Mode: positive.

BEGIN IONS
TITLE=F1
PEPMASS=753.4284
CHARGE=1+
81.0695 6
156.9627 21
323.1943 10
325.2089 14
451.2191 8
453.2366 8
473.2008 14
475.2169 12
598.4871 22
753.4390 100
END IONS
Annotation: Low-mass fragments fit 81.0695 C6H9+. No confident formula. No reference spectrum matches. Eluted at 7.2 min.

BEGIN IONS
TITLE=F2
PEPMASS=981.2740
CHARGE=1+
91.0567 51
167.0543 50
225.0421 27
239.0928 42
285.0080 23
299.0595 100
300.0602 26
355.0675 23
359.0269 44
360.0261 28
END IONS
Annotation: Reads as siloxane background ion. Eluted at 7.6 min.

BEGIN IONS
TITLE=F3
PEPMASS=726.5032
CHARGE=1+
79.0539 13 C6H7+
81.0695 27 C6H9+
93.0692 19 C7H9+
95.0848 23 C7H11+
107.0847 12 C8H11+
109.1005 11 C8H13+
119.0848 7 C9H11+
121.1003 12 C9H13+
164.0071 8
597.4833 100
END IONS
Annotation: [M+NH4]+ of C40H69O8P; a weak lead is CCC=CCC=CCC=CCCCCCCCC(=O)OC(COC(=O)CCCCCCCC=CCC=CCCCCC)COP(=O)(O)OC or something close to it. Class: Glycerophospholipids. Eluted at 7.7 min.
Structure candidates for C40H69O8P [M+NH4]+, most likely first: CCC=CCC=CCC=CCCCCCCCC(=O)OC(COC(=O)CCCCCCCC=CCC=CCCCCC)COP(=O)(O)OC, p=0.66; CCC=CCC=CCC=CCCCCCCCCCC(=O)OC(COC(=O)CCCCCCCC=CCC=CCCC)COP(=O)(O)OC, p=0.04; something else, p=0.30

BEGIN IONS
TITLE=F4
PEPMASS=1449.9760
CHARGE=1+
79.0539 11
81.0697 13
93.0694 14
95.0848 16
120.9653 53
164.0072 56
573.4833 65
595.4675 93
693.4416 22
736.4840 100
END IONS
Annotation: The ion is C78H144N2NaO16P2+. Another ion of the same compound would help confirm this. Much of the strong signal is not assigned to this ion. Eluted at 7.7 min.

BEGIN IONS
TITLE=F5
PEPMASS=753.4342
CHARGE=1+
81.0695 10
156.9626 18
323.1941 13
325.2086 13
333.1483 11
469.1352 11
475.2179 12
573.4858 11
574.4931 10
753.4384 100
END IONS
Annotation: Low-mass fragments fit 81.0695 C6H9+. No confident formula. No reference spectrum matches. Eluted at 7.7 min.

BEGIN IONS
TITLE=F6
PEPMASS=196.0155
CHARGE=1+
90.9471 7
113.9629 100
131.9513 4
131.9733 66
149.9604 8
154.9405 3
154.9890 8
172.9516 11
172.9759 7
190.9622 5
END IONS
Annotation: Reads as inorganic or metal-containing ion. Eluted at 8.4 min.

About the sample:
Organism: Cucumis melo
Acquired on: Q Exactive
Study design: Melon seeds were treated with Bacillus subtilis or purified extracellular matrix components (TasA, fengycin) and the metabolome of the resulting radicles was profiled by untargeted LC-MS/MS. The design compares treated radicles with water-treated controls.
Material: seed radicle
Treatment: TasA
Data set: Bacterized roots 3 (missing samples)
